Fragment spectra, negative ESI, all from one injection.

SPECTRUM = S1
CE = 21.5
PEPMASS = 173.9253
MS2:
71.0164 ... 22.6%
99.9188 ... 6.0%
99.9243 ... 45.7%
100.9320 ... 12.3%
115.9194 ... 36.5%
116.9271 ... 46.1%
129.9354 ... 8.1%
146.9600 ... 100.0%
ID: Likely inorganic or metal-containing ion. (p = 0.80). Retention 222 s.

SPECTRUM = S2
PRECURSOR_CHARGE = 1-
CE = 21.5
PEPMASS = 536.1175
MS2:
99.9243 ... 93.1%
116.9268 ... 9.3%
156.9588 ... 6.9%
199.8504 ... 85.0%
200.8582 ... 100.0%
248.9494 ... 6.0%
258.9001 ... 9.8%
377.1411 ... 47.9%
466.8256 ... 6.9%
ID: Likely inorganic or metal-containing ion. (p = 0.80). Retention 220 s.

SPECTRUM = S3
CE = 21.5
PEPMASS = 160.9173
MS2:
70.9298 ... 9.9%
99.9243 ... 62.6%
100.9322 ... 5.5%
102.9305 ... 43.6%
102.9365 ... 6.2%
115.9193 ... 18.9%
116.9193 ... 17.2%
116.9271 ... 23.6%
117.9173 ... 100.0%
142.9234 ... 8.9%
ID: Likely inorganic or metal-containing ion. (p = 0.80) The spectrum may be mixed. Retention 222 s.

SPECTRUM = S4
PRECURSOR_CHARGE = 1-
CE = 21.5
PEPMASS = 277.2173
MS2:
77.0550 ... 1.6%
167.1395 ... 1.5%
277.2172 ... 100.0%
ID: Ion formula probably C18H29O2-. Another ion of the same compound would help confirm this. Retention 222 s.

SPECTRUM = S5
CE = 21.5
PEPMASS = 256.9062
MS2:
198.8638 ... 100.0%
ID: Likely inorganic or metal-containing ion. (p = 0.65). Retention 221 s.

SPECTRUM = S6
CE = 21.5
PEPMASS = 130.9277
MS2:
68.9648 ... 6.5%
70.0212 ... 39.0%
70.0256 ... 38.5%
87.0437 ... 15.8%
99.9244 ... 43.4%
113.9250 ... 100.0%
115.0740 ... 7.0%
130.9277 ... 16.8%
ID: Likely inorganic or metal-containing ion. (p = 0.80). Retention 221 s.

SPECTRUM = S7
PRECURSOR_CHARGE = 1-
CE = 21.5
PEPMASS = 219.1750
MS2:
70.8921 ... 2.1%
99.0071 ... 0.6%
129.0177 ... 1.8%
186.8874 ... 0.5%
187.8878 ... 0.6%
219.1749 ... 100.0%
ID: Ion formula probably C15H23O-. This scan alone may not settle the call. Retention 221 s.

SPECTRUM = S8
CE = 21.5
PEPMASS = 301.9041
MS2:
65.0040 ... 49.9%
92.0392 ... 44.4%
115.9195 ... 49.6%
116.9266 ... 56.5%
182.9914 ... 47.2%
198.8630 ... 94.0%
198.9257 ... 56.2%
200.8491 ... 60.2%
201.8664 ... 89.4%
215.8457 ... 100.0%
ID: Likely inorganic or metal-containing ion. (p = 0.65). Retention 220 s.

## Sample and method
Source: Solanum lycopersicum
Instrument: Thermo Q Exactive Plus Orbitrap
Extract: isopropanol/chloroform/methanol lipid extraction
Material: roots
Method: C30 reversed phase, negative mode
Treatment: hypoxia (48 h waterlogging)
Strain: Moneymaker
Run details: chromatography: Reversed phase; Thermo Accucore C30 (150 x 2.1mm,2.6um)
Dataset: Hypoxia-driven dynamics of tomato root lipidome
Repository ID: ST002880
